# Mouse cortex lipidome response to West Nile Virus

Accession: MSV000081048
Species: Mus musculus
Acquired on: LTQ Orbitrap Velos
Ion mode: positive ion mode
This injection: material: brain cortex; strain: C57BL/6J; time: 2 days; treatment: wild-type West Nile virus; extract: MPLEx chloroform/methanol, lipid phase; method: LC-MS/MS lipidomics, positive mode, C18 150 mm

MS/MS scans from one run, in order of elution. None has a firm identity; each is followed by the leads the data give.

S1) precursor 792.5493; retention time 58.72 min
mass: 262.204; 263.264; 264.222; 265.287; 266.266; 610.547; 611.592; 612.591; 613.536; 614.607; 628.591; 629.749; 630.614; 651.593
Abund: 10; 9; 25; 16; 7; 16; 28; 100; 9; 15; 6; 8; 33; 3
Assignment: Ion formula C45H79NO8P+; adduct and structure open. This scan alone may not settle the call. Some main peaks are unassigned, so the spectrum may be mixed.

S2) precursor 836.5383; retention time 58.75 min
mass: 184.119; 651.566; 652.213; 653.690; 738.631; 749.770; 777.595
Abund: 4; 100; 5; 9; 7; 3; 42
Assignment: Ion formula C46H79NO10P+; adduct and structure open. This scan alone may not settle the call.

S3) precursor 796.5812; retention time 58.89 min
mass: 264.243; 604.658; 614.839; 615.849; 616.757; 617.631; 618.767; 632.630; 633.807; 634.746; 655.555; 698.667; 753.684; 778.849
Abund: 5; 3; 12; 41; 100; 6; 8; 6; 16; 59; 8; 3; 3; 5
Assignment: Tentative composition C45H83NO8P+. Some main peaks are unassigned, so the spectrum may be mixed.

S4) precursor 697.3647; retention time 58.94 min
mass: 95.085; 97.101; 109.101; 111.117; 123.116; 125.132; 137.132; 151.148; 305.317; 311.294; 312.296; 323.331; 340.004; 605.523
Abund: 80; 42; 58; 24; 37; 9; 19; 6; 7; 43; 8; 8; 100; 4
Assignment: Small ions: 151.148 C11H19+, 137.132 C10H17+, 125.132 C9H17+, 123.116 C9H15+, 111.117 C8H15+, 109.101 C8H13+, 97.101 C7H13+, 95.085 C7H11+. No confident formula. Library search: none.

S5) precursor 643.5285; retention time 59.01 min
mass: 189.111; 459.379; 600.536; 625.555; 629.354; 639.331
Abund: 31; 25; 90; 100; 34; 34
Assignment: Tentative composition C41H71O5+. This scan alone may not settle the call.

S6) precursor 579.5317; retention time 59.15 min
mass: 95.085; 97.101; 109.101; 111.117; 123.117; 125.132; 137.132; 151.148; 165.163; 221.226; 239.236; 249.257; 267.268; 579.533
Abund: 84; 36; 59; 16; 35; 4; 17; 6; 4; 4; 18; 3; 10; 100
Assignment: Tentative composition C37H71O4+.
Assigned peaks: m/z 579.533 C37H71O4+ (precursor) | m/z 267.268 C18H35O+ | m/z 249.257 C18H33+ | m/z 239.236 C16H31O+ | m/z 221.226 C16H29+ | m/z 165.163 C12H21+ | m/z 151.148 C11H19+ | m/z 137.132 C10H17+ | m/z 125.132 C9H17+ | m/z 123.117 C9H15+ | m/z 111.117 C8H15+ | m/z 109.101 C8H13+ | m/z 97.101 C7H13+ | m/z 95.085 C7H11+

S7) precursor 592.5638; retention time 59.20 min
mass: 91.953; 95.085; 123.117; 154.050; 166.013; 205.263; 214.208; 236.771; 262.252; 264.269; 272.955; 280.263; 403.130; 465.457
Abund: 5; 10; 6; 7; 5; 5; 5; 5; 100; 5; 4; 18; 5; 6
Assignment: Tentatively the lipid Cer 38:2;O2 (C38H73NO3, [M+H]+). Estimated probability 0.67.
Assigned peaks: m/z 280.263 C18H34NO+ | m/z 264.269 C18H34N+ | m/z 262.252 C18H32N+ | m/z 123.117 C9H15+ | m/z 95.085 C7H11+

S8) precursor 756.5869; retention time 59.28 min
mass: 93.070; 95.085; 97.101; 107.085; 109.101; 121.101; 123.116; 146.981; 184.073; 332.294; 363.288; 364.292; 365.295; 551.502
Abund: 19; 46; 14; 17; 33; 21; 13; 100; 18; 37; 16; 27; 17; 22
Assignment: Ion formula C43H83NO7P+; adduct and structure open. Class: Glycerophospholipids. Estimated probability 1.00.
Assigned peaks: m/z 551.502 C35H67O4+ | m/z 363.288 C23H39O3+ | m/z 332.294 C22H38NO+ | m/z 184.073 C5H15NO4P+ | m/z 123.116 C9H15+ | m/z 121.101 C9H13+ | m/z 109.101 C8H13+ | m/z 107.085 C8H11+ | m/z 97.101 C7H13+ | m/z 95.085 C7H11+ | m/z 93.070 C7H9+

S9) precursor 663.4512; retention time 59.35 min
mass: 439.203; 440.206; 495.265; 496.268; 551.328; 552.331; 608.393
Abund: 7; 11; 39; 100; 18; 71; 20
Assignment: Likely Tris(2,4-di-tert-butylphenyl)phosphate, CC(C)(C)c1ccc(OP(=O)(Oc2ccc(C(C)(C)C)cc2C(C)(C)C)Oc2ccc(C(C)(C)C)cc2C(C)(C)C)c(C(C)(C)C)c1 (C42H63O4P, [M+H]+). Some main peaks are unassigned, so the spectrum may be mixed.

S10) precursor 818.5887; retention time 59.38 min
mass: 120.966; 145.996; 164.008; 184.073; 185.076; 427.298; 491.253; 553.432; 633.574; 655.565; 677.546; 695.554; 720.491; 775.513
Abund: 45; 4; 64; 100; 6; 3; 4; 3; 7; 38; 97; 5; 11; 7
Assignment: Tentatively the lipid PS 38:1 (C44H84NO10P, [M+H]+). This scan alone may not settle the call. Estimated probability 0.62.
Assigned peaks: m/z 677.546 C38H78O7P+ | m/z 655.565 C43H75O4+ | m/z 184.073 C5H15NO4P+

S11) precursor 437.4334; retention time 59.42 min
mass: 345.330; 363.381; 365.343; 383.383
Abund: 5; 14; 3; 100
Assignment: Tentative composition C29H57O2+. Another ion of the same compound would help confirm this. Some main peaks are unassigned, so the spectrum may be mixed.

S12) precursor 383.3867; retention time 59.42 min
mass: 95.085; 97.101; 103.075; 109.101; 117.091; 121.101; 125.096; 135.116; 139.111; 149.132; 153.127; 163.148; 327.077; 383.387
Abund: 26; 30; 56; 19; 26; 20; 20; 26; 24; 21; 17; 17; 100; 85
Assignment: Likely formula C25H50O2 ([M+H]+, ion C25H51O2+). Estimated probability 0.87.
Structure candidates for C25H50O2 [M+H]+, most likely first: Methyl tetracosanoate, CCCCCCCCCCCCCCCCCCCCCCCC(=O)OC (0.38) | other (0.62)
Assigned peaks: m/z 383.387 C25H51O2+ (precursor) | m/z 163.148 C12H19+ | m/z 153.127 C10H17O+ | m/z 149.132 C11H17+ | m/z 139.111 C9H15O+ | m/z 135.116 C10H15+ | m/z 125.096 C8H13O+ | m/z 121.101 C9H13+ | m/z 117.091 C6H13O2+ | m/z 109.101 C8H13+ | m/z 103.075 C5H11O2+ | m/z 97.101 C7H13+ | m/z 95.085 C7H11+

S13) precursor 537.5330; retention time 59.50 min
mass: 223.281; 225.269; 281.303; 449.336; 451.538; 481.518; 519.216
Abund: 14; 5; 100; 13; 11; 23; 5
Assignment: Ion formula C34H69N2O2+; adduct and structure open. This scan alone may not settle the call.

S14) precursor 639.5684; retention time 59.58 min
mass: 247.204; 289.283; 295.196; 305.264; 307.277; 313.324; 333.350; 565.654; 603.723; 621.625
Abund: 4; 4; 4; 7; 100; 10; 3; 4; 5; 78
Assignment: Tentative composition C43H75O3+. This scan alone may not settle the call. Some main peaks are unassigned, so the spectrum may be mixed.

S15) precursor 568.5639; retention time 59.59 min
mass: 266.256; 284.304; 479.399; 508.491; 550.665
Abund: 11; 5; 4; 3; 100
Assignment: Tentative composition C36H74NO3+. This scan alone may not settle the call. Some main peaks are unassigned, so the spectrum may be mixed.

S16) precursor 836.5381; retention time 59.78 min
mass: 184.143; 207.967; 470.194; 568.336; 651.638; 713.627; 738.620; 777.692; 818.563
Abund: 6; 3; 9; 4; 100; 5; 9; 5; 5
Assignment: Ion formula C46H79NO10P+; adduct and structure open. This scan alone may not settle the call.

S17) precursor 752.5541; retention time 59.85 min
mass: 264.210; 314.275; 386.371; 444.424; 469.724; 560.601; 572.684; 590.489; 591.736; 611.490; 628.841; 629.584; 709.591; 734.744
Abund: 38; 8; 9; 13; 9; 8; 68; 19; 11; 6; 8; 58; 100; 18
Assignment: Tentative composition C43H79NO7P+. This scan alone may not settle the call.

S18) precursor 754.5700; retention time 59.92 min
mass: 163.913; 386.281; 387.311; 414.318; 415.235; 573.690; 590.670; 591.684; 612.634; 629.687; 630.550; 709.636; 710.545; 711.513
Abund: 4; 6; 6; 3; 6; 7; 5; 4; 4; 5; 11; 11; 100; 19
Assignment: Ion formula C43H81NO7P+; adduct and structure open. This scan alone may not settle the call. Estimated probability 0.97.
Assigned peaks: m/z 710.545 C41H77NO6P+ | m/z 386.281 C21H41NO3P+

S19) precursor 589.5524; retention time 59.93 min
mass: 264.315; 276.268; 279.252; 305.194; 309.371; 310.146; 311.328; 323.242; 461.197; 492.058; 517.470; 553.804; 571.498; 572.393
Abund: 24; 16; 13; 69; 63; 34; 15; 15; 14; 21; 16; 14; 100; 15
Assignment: Ion formula C39H73O3+; adduct and structure open. This scan alone may not settle the call.

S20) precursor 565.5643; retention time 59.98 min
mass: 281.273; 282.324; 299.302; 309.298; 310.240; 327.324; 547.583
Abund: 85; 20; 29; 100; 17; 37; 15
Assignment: Ion formula C36H73N2O2+; adduct and structure open. This scan alone may not settle the call. Some main peaks are unassigned, so the spectrum may be mixed.

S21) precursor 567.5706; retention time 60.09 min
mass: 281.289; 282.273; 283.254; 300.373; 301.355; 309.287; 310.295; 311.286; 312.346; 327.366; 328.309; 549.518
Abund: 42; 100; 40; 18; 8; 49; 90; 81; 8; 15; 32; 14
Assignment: Tentative composition C36H73N2O2+. What was isolated is the M+2 isotope of that ion.

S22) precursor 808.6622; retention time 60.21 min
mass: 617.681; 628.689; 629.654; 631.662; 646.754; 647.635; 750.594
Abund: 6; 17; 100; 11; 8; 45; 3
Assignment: Ion formula C48H90NO8+; adduct and structure open. This scan alone may not settle the call.

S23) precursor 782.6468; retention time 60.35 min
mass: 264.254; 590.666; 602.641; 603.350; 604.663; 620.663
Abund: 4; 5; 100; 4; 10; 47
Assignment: Ion formula C46H88NO8+; adduct and structure open. This scan alone may not settle the call.

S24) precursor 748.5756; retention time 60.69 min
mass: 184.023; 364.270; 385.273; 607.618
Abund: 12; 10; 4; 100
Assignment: Ranked ion formulas (unconfirmed): C41H84NO6P2+ 0.10. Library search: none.

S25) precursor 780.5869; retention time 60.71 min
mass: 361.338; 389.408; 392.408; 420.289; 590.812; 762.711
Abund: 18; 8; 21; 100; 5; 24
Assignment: Ion formula C45H83NO7P+; adduct and structure open. This scan alone may not settle the call. Estimated probability 0.98.
Assigned peaks: m/z 420.289 C28H38NO2+

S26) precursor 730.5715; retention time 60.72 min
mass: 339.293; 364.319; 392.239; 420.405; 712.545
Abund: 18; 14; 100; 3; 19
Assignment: Ion formula C41H81NO7P+; adduct and structure open. This scan alone may not settle the call.

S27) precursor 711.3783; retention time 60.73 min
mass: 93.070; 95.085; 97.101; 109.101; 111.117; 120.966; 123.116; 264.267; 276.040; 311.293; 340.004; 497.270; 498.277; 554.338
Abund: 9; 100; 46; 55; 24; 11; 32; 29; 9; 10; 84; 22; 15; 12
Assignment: Small ions: 123.116 C9H15+, 111.117 C8H15+, 109.101 C8H13+, 97.101 C7H13+, 95.085 C7H11+, 93.070 C7H9+. No confident formula. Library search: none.

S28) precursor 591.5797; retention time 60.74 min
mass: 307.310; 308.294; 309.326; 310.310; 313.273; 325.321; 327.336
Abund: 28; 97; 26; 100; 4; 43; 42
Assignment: [M+H]+ of C38H74N2O2; a weak lead is N-[2-[[(Z)-octadec-9-enoyl]amino]ethyl]octadecanamide, CCCCCCCCC=CCCCCCCCC(=O)NCCNC(=O)CCCCCCCCCCCCCCCCC or something close to it. Class: Fatty Acyls. Estimated probability 0.64.
Structure candidates for C38H74N2O2 [M+H]+, most likely first: N-[2-[[(Z)-octadec-9-enoyl]amino]ethyl]octadecanamide, CCCCCCCCC=CCCCCCCCC(=O)NCCNC(=O)CCCCCCCCCCCCCCCCC (0.64) | other (0.36)
Assigned peaks: m/z 327.336 C20H43N2O+ | m/z 325.321 C20H41N2O+ | m/z 310.310 C20H40NO+ | m/z 309.326 C20H41N2+ | m/z 308.294 C20H38NO+ | m/z 307.310 C20H39N2+

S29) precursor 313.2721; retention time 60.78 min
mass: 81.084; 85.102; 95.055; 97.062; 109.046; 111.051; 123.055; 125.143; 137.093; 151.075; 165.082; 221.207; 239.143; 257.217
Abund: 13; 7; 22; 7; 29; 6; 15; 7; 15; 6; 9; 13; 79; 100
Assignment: Ion formula C19H37O3+; adduct and structure open. This scan alone may not settle the call. Some main peaks are unassigned, so the spectrum may be mixed.
